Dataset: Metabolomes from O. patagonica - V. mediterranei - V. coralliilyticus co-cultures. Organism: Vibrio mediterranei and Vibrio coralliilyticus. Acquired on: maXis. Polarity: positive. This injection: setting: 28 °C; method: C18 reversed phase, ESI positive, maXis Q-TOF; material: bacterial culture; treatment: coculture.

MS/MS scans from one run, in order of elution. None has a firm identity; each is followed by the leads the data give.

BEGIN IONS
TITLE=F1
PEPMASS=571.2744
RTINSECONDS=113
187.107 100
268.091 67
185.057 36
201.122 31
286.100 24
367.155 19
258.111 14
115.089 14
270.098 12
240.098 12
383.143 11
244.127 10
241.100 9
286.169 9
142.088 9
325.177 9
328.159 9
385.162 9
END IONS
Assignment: Tentative formulas, best first: C25H45N2NaO9P+, score 0.09. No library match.

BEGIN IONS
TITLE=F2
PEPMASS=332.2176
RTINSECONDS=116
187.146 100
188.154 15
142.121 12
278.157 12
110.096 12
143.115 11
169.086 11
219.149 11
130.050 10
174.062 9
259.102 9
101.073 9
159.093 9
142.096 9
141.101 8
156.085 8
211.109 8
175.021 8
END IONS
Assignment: Small ions: 130.050 C5H8NO3+, 110.096 C7H12N+. No formula scored well. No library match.

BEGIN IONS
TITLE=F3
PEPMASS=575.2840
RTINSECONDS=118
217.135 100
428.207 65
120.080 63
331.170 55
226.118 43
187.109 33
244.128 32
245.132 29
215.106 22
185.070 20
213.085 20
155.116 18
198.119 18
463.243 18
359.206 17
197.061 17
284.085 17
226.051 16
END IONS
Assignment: No formula scored well. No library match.

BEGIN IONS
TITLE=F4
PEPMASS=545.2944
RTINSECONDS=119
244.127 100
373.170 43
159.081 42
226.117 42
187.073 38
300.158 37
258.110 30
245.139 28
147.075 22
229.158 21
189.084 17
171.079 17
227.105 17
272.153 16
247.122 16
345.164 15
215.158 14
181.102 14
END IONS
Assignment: No formula scored well. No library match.

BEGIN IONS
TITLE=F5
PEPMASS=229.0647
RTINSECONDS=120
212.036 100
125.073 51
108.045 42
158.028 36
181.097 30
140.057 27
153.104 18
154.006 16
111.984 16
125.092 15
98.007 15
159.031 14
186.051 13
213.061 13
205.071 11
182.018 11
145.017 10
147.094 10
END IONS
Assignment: Ion C9H13N2O3S+, likely [M+H]+ of C9H12N2O3S; structure open. A better scan would help confirm this.
Peaks: 98.007 C4H4NS+ (loss of C5H9NO3); 108.045 C6H6NO+ (loss of C3H7NO2S); 111.984 C4H2NOS+ (loss of C5H11NO2); 158.028 C6H8NO2S+ (loss of C3H5NO); 181.097 C9H13N2O2+ (loss of OS); 212.036 C9H10NO3S+ (loss of NH3)

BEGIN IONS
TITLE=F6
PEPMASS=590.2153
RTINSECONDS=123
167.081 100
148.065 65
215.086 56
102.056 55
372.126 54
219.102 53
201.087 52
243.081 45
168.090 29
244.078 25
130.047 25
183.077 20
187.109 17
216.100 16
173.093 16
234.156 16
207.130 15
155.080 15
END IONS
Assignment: Ion C23H36N5O11S+, likely [M+H]+ of C23H35N5O11S; structure open. Likely class: Polypeptides. A better scan would help confirm this.
Structure candidates for C23H35N5O11S [M+H]+, most likely first: CSCCC(NC(=O)C1CCC(=O)N1)C(=O)NC(CCC(=O)O)C(=O)NC(C)C(=O)NC(CCC(=O)O)C(=O)O (in silico), p=18%; something else, p=82%
Peaks: 102.056 C4H8NO2+; 167.081 C8H11N2O2+; 173.093 C7H13N2O3+; 183.077 C8H11N2O3+; 187.109 C8H15N2O3+; 201.087 C8H13N2O4+; 219.102 C13H15O3+; 234.156 C8H20N5O3+

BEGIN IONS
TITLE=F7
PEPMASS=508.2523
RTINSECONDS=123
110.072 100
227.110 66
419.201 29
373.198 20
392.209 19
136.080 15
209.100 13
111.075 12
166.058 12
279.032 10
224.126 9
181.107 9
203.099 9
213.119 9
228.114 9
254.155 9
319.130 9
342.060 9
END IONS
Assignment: Ion C22H34N7O7+, likely [M+H]+ of C22H33N7O7; structure open. Likely class: Polypeptides. A better scan would help confirm this.
Structure candidates for C22H33N7O7 [M+H]+, most likely first: CC(C)CC(NC(=O)CNC(=O)C1CCC(=O)N1)C(=O)NC(Cc1cnc[nH]1)C(=O)NC(C)C(=O)O (in silico), p=10%; CCC(C)C(NC(=O)CNC(=O)C1CCC(=O)N1)C(=O)NC(Cc1cnc[nH]1)C(=O)NC(C)C(=O)O (in silico), p=6%; something else, p=84%
Peaks: 110.072 C5H8N3+; 181.107 C7H17O5+; 213.119 C5H17N4O5+; 254.155 C17H20NO+; 419.201 C19H27N6O5+ (loss of C3H7NO2)

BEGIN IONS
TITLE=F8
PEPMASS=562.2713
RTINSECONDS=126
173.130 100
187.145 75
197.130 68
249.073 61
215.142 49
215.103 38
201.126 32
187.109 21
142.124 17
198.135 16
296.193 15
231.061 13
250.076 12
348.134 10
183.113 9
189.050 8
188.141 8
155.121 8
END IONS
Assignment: Ion C23H40N5O11+, likely [M+H]+ of C23H39N5O11; structure open.
Peaks: 142.124 C8H16NO+; 183.113 C9H15N2O2+; 187.109 C8H15N2O3+; 187.145 C9H19N2O2+; 197.130 C10H17N2O2+; 215.103 C9H15N2O4+; 231.061 C8H11N2O6+; 249.073 C8H13N2O7+; 296.193 C10H26N5O5+; 348.134 C8H22N5O10+

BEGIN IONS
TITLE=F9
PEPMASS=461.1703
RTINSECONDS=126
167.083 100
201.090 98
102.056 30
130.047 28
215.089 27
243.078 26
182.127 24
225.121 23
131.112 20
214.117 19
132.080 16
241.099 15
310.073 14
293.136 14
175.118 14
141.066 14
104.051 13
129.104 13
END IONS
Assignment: Small ions: 102.056 C4H8NO2+. No formula scored well. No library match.

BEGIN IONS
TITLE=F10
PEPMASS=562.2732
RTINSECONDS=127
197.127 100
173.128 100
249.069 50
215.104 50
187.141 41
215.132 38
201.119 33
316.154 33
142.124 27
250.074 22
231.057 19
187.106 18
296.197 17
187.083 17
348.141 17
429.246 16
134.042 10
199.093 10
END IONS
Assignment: Ion C23H40N5O11+, likely [M+H]+ of C23H39N5O11; structure open. A better scan would help confirm this.
Peaks: 142.124 C8H16NO+; 173.128 C8H17N2O2+; 187.083 C6H11N4O3+; 199.093 C5H15N2O6+; 215.104 C9H15N2O4+; 296.197 C15H26N3O3+; 348.141 C13H22N3O8+

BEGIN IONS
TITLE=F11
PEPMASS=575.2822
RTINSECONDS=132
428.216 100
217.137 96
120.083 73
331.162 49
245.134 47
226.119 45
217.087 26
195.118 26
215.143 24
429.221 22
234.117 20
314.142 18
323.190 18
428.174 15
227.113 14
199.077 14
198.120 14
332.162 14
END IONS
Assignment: Likely NC(=O)CCC(NC(=O)C1CCCN1C(=O)C1CCCN1C(=O)C(N)Cc1ccccc1)C(=O)NC(CO)C(=O)O or a close isomer (C27H38N6O8, [M+H]+). Likely class: Polypeptides.
Structure candidates for C27H38N6O8 [M+H]+, most likely first: NC(=O)CCC(NC(=O)C1CCCN1C(=O)C1CCCN1C(=O)C(N)Cc1ccccc1)C(=O)NC(CO)C(=O)O, p=70%; something else, p=30%
Peaks: 195.118 C15H15+; 215.143 C15H19O+; 217.087 C13H13O3+; 226.119 C10H16N3O3+; 314.142 C19H16N5+; 323.190 C12H27N4O6+; 331.162 C13H23N4O6+; 332.162 C17H22N3O4+

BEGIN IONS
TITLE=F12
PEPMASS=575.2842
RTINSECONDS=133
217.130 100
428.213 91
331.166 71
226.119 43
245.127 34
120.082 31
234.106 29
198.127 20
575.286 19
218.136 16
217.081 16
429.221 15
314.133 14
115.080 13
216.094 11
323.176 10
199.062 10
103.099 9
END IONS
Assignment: Likely NC(=O)CCC(NC(=O)C1CCCN1C(=O)C1CCCN1C(=O)C(N)Cc1ccccc1)C(=O)NC(CO)C(=O)O or a close isomer (C27H38N6O8, [M+H]+). Likely class: Polypeptides. A better scan would help confirm this.
Structure candidates for C27H38N6O8 [M+H]+, most likely first: NC(=O)CCC(NC(=O)C1CCCN1C(=O)C1CCCN1C(=O)C(N)Cc1ccccc1)C(=O)NC(CO)C(=O)O, p=71%; something else, p=29%
Peaks: 198.127 C14H16N+; 217.130 C8H17N4O3+; 226.119 C10H16N3O3+; 323.176 C20H23N2O2+; 331.166 C18H23N2O4+; 428.213 C18H30N5O7+ (loss of C9H9NO); 429.221 C20H33N2O8+ (loss of C7H6N4); 575.286 precursor

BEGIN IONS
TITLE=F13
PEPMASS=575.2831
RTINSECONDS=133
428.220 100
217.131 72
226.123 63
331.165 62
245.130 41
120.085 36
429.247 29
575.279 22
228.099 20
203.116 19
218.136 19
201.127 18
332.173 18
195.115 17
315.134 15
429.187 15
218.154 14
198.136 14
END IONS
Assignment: Likely NC(=O)CCC(NC(=O)C1CCCN1C(=O)C1CCCN1C(=O)C(N)Cc1ccccc1)C(=O)NC(CO)C(=O)O or a close isomer (C27H38N6O8, [M+H]+). Likely class: Polypeptides. A better scan would help confirm this.
Structure candidates for C27H38N6O8 [M+H]+, most likely first: NC(=O)CCC(NC(=O)C1CCCN1C(=O)C1CCCN1C(=O)C(N)Cc1ccccc1)C(=O)NC(CO)C(=O)O, p=72%; something else, p=28%
Peaks: 198.136 C8H16N5O+; 201.127 C14H17O+; 218.154 C14H20NO+; 226.123 C15H16NO+; 245.130 C14H17N2O2+; 331.165 C18H23N2O4+; 428.220 C23H30N3O5+ (loss of C4H9N3O3); 429.187 C20H25N6O5+ (loss of C7H14O3); 575.279 precursor

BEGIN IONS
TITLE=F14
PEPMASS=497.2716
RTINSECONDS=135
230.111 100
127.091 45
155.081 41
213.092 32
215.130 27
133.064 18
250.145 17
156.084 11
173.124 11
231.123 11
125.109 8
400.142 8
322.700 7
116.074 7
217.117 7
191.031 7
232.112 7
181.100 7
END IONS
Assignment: Tentative composition C22H37N6O7+.
Structure candidates for C22H36N6O7 [M+H]+, most likely first: CCC(C)C(NC(=O)C1CCCN1C(=O)CN)C(=O)N1CCCC1C(=O)NC(CC(N)=O)C(=O)O, p=37%; something else, p=63%
Peaks: 125.109 C7H13N2+; 133.064 C9H9O+; 155.081 C7H11N2O2+; 181.100 C14H13+; 213.092 C14H13O2+; 215.130 C12H15N4+; 232.112 C17H14N+; 250.145 C14H20NO3+

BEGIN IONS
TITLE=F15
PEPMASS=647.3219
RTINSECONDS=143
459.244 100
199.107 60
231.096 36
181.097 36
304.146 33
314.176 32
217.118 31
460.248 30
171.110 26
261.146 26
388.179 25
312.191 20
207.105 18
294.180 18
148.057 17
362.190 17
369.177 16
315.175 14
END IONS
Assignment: Ion C27H47N6O12+, likely [M+H]+ of C27H46N6O12; structure open. Likely class: Polypeptides. A better scan would help confirm this.
Peaks: 181.097 C9H13N2O2+; 217.118 C9H17N2O4+; 314.176 C19H24NO3+; 388.179 C14H30NO11+
